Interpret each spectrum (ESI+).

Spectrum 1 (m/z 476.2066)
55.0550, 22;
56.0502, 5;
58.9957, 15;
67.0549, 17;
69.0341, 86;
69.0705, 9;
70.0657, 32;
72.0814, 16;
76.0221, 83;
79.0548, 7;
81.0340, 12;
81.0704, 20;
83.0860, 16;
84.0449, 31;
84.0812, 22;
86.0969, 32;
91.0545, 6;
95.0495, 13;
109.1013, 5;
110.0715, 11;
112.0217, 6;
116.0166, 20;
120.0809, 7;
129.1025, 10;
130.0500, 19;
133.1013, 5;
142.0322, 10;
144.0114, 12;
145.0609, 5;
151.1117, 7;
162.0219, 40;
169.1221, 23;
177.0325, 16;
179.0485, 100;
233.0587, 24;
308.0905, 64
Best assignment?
Best ion formula, uncertain: C20H34N3O8S+. Class: Carboxylic acids and derivatives. Confidence 0.69. Observed at 2.4 min.
Possible structures for C20H33N3O8S [M+H]+ (probability): CCCCCC1OC1C(CC=O)SCC(NC(=O)CCC(N)C(=O)O)C(=O)NCC(=O)O (in silico) (0.07) | CCCCCC(O)C(C=CC=O)SCC(NC(=O)CCC(N)C(=O)O)C(=O)NCC(=O)O (in silico) (0.04) | none of these (0.89)
Peak assignments: 55.0550 C4H7+ | 56.0502 C3H6N+ | 58.9957 C2H3S+ | 67.0549 C5H7+ | 69.0341 C4H5O+ | 69.0705 C5H9+ | 70.0657 C4H8N+ | 72.0814 C4H10N+ | 76.0221 C2H6NS+ | 79.0548 C6H7+ | 81.0340 C5H5O+ | 81.0704 C6H9+ | 83.0860 C6H11+ | 84.0449 C4H6NO+ | 84.0812 C5H10N+ | 86.0969 C5H12N+ | 91.0545 C7H7+ | 95.0495 C6H7O+ | 109.1013 C8H13+ | 110.0715 C5H8N3+ | 112.0217 C5H6NS+ | 116.0166 C4H6NOS+ | 120.0809 C8H10N+ | 129.1025 C6H13N2O+ | 130.0500 C5H8NO3+ | 133.1013 C10H13+ | 142.0322 C6H8NOS+ | 144.0114 C5H6NO2S+ | 145.0609 C5H9N2O3+ | 151.1117 C10H15O+ | 162.0219 C5H8NO3S+ | 169.1221 C10H17O2+ | 179.0485 C5H11N2O3S+ | 308.0905 C10H18N3O6S+

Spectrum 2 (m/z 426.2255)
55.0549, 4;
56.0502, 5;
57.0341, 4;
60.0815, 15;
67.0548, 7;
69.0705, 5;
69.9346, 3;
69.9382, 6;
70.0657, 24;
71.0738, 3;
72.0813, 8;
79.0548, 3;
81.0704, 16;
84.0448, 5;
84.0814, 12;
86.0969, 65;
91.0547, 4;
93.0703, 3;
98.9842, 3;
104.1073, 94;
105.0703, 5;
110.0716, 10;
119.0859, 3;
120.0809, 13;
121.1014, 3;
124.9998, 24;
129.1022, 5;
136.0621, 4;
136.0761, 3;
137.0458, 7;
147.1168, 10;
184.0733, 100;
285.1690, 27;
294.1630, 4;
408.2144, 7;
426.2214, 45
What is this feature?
A weak lead: LPC 10:1;O, C18H36NO8P, [M+H]+. Confidence 0.58. Observed at 2.4 min.
Peak assignments: 55.0549 C4H7+ | 56.0502 C3H6N+ | 60.0815 C3H10N+ | 67.0548 C5H7+ | 69.0705 C5H9+ | 70.0657 C4H8N+ | 72.0813 C4H10N+ | 81.0704 C6H9+ | 84.0448 C4H6NO+ | 84.0814 C5H10N+ | 86.0969 C5H12N+ | 104.1073 C5H14NO+ | 105.0703 C8H9+ | 120.0809 C8H10N+ | 124.9998 C2H6O4P+ | 147.1168 C11H15+ | 184.0733 C5H15NO4P+ | 285.1690 C15H25O5+ | 408.2144 C18H35NO7P+ loss of H2O | 426.2214 C18H37NO8P+ precursor

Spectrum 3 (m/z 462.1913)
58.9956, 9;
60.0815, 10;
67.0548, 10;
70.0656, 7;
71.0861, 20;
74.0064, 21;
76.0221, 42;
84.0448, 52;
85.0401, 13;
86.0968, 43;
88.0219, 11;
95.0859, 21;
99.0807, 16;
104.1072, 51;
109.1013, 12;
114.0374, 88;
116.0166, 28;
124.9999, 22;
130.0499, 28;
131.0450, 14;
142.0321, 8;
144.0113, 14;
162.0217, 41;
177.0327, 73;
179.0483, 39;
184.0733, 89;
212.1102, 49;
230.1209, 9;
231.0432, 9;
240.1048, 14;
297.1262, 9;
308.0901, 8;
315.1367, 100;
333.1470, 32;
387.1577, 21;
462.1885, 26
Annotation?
Fragments with one fitting formula: 130.0499 C5H8NO3+, 109.1013 C8H13+, 104.1072 C5H14NO+, 95.0859 C7H11+, 86.0968 C5H12N+, 85.0401 C3H5N2O+, 84.0448 C4H6NO+, 71.0861 C5H11+, 70.0656 C4H8N+, 67.0548 C5H7+, 60.0815 C3H10N+. Possible markers: 104.1072 (choline), 84.0448 (glutamate or glutamine fragment). Formula candidates: C19H32N3O8S+ 0.12. Observed at 2.4 min.

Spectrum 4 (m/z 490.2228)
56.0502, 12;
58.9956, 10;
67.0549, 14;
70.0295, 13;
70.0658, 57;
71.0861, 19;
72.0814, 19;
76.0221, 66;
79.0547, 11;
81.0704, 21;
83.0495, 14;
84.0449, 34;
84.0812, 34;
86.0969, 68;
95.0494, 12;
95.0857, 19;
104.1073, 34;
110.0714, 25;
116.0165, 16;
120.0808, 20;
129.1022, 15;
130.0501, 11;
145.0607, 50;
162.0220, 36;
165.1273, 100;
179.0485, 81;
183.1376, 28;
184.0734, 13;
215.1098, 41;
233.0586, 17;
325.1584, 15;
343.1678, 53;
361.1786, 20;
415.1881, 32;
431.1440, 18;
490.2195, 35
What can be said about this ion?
C21H36N3O8S+; most likely C21H35N3O8S as [M+H]+. No structure assigned. Class: Carboxylic acids and derivatives. Confidence 0.76. Observed at 2.4 min.
Peak assignments: 56.0502 C3H6N+ | 58.9956 C2H3S+ | 67.0549 C5H7+ | 70.0295 C3H4NO+ | 70.0658 C4H8N+ | 71.0861 C5H11+ | 72.0814 C4H10N+ | 76.0221 C2H6NS+ | 79.0547 C6H7+ | 81.0704 C6H9+ | 83.0495 C5H7O+ | 84.0449 C4H6NO+ | 84.0812 C5H10N+ | 86.0969 C5H12N+ | 95.0494 C6H7O+ | 95.0857 C7H11+ | 104.1073 C5H14NO+ | 110.0714 C5H8N3+ | 116.0165 C4H6NOS+ | 120.0808 C8H10N+ | 129.1022 C6H13N2O+ | 130.0501 C5H8NO3+ | 145.0607 C5H9N2O3+ | 162.0220 C5H8NO3S+ | 165.1273 C11H17O+ | 179.0485 C5H11N2O3S+ | 183.1376 C11H19O2+ | 184.0734 C9H12O4+• | 215.1098 C11H19O2S+ | 325.1584 C16H25N2O3S+ | 361.1786 C16H29N2O5S+ | 490.2195 C21H36N3O8S+ precursor

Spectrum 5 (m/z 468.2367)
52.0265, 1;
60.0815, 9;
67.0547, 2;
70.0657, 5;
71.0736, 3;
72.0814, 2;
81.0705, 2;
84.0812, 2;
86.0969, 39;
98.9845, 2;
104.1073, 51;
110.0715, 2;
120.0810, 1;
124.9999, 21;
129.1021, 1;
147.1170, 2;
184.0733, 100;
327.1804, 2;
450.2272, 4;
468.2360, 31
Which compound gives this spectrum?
A weak lead: LPC 12:2;O2, C20H38NO9P, [M+H]+. Confidence 0.77. Observed at 2.4 min.
Peak assignments: 60.0815 C3H10N+ | 70.0657 C4H8N+ | 86.0969 C5H12N+ | 104.1073 C5H14NO+ | 124.9999 C2H6O4P+ | 184.0733 C5H15NO4P+ | 450.2272 C20H37NO8P+ loss of H2O | 468.2360 C20H39NO9P+ precursor

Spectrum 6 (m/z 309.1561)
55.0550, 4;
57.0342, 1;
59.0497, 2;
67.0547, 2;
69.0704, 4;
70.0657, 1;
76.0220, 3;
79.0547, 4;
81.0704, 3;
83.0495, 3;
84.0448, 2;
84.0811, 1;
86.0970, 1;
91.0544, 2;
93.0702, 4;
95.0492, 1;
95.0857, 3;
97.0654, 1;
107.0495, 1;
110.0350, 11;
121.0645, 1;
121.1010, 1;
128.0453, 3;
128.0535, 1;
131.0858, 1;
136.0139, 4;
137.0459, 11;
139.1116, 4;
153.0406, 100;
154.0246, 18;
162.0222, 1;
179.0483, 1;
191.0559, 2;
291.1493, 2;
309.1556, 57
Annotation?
Fragments with one fitting formula: 110.0350 C4H4N3O+. Formula candidates: C14H21N4O4+ 0.46. Observed at 2.4 min.

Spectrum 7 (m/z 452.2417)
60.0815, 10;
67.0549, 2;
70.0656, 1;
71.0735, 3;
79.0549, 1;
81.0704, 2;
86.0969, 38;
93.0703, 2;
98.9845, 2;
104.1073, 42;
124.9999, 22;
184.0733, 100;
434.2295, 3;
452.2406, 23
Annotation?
Best ion formula, uncertain: C20H39NO8P+. Class: Glycerophospholipids. Confidence 0.88. Observed at 2.4 min.
Peak assignments: 60.0815 C3H10N+ | 86.0969 C5H12N+ | 104.1073 C5H14NO+ | 124.9999 C2H6O4P+ | 184.0733 C5H15NO4P+ | 452.2406 C20H39NO8P+ precursor

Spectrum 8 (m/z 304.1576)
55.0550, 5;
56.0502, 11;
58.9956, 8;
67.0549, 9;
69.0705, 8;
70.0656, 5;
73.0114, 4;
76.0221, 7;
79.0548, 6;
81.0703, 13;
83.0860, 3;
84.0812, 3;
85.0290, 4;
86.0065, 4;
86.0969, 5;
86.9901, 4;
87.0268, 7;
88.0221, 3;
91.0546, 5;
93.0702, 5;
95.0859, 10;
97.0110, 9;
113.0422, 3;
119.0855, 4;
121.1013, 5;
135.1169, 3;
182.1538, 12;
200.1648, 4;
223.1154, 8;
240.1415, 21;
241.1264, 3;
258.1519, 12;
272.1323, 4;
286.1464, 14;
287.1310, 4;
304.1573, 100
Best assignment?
Best ion formula, uncertain: C14H26NO4S+. A better scan would help confirm this. Confidence 0.76. Observed at 2.4 min.
Peak assignments: 55.0550 C4H7+ | 56.0502 C3H6N+ | 58.9956 C2H3S+ | 67.0549 C5H7+ | 69.0705 C5H9+ | 70.0656 C4H8N+ | 73.0114 C3H5S+ | 76.0221 C2H6NS+ | 79.0548 C6H7+ | 81.0703 C6H9+ | 83.0860 C6H11+ | 84.0812 C5H10N+ | 85.0290 C4H5O2+ | 86.0065 C3H4NS+ | 86.0969 C5H12N+ | 86.9901 C3H3OS+ | 87.0268 C4H7S+ | 88.0221 C3H6NS+ | 91.0546 C7H7+ | 93.0702 C7H9+ | 95.0859 C7H11+ | 97.0110 C5H5S+ | 113.0422 C6H9S+ | 119.0855 C9H11+ | 121.1013 C9H13+ | 135.1169 C10H15+ | 182.1538 C11H20NO+ | 200.1648 C11H22NO2+ | 223.1154 C13H19OS+ loss of CH7NO3 | 240.1415 C13H22NOS+ loss of CH2O2 + H2O | 241.1264 C13H21O2S+ loss of CH5NO2 | 258.1519 C13H24NO2S+ loss of CH2O2 | 272.1323 C13H22NO3S+ loss of CH4O | 286.1464 C14H24NO3S+ loss of H2O | 287.1310 C14H23O4S+ loss of NH3 | 304.1573 C14H26NO4S+ precursor

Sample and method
Sample origin: Golden Syrian hamster
Acquired on: Q Exactive Plus
Preparation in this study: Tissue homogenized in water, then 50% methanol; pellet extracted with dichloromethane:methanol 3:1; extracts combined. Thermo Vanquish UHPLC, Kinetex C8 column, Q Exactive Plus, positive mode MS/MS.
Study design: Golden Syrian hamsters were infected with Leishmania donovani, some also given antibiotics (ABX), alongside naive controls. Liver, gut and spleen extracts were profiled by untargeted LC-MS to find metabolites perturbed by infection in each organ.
This injection: method: C8 column, positive mode, Q Exactive Plus; treatment: no antibiotics; material: spleen; health: infected with Leishmania donovani
Dataset: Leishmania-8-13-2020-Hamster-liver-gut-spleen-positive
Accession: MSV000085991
